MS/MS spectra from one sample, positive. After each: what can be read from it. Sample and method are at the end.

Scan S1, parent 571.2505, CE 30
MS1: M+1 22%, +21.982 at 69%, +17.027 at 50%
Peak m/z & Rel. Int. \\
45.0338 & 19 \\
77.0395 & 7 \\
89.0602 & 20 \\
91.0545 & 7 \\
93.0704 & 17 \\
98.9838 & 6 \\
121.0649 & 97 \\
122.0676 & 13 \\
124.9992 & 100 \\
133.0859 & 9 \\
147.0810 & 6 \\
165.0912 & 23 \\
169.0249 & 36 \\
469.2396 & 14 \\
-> By mass alone: 93.0704 C7H9+, 91.0545 C7H7+, 89.0602 C4H9O2+, 77.0395 C6H5+, 45.0338 C2H5O+. Commonly read as 89.0602 (polyethylene glycol unit), though other structures fit. RT = 5.3 min

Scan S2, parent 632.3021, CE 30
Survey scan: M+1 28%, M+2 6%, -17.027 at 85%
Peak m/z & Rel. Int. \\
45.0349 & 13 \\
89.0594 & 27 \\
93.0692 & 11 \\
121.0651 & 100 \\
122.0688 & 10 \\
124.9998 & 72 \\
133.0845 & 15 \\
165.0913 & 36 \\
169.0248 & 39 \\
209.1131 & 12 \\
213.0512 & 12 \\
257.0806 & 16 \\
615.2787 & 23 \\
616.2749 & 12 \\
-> Mass differences fit NH3 to 615.2787. By mass alone: 169.0248 C6H5N2O4+, 121.0651 C8H9O+, 93.0692 C7H9+, 89.0594 C4H9O2+. Commonly read as 89.0594 (polyethylene glycol unit), though other structures fit. RT = 5.3 min

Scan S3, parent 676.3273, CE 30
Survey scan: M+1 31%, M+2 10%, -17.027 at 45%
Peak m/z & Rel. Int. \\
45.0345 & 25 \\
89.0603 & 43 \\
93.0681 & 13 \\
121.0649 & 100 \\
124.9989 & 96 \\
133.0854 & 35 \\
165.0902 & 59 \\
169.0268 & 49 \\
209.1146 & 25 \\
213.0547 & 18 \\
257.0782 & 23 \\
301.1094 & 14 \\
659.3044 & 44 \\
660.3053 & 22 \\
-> Mass differences fit NH3 to 659.3044. By mass alone: 89.0603 C4H9O2+. Commonly read as 89.0603 (polyethylene glycol unit), though other structures fit. RT = 5.4 min

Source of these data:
Acquired on: Agilent 6530 QTOF
Study design: Male mice were fed a low-fat diet, a high-fat diet, or a high-fat diet followed by reversal to low-fat diet. Serum metabolomes and lipidomes were profiled to test whether obesity and weight loss cause reversible metabolic changes.
Preparation in this study: Serum extracted with chloroform/methanol/water; aqueous phase for metabolomics, organic phase for lipidomics; reversed-phase C18, Agilent 6530 QTOF, MS-only mode with pooled QC MS/MS.
Run type: pooled QC
Method: metabolomics, positive mode, reversed phase C18, Agilent 6530 QTOF
Sample metadata: material: Blood (serum); chromatography: Reversed phase; Agilent ZORBAX Eclipse Plus C18 (50 x 2.1mm,1.8um)
Data set: A multi-omic census reveals obesity-associated microRNA miR-let-7 as novel instigator of adipose mitochondrial dysfunction and of intergenerational metabolic decline.
Accession: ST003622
